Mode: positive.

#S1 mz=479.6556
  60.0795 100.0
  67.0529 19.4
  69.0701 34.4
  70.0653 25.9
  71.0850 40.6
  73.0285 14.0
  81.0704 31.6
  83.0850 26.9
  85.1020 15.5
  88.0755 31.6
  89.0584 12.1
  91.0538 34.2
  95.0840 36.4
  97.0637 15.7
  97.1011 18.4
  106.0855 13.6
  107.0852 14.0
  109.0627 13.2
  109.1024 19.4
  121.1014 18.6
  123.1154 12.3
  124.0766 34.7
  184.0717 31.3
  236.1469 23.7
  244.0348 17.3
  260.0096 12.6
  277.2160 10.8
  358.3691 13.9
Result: Likely siloxane background ion. This scan alone may not settle the call. Confidence 0.93. Eluted at 13.5 min.

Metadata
Organism listed for the study: Water
Sample: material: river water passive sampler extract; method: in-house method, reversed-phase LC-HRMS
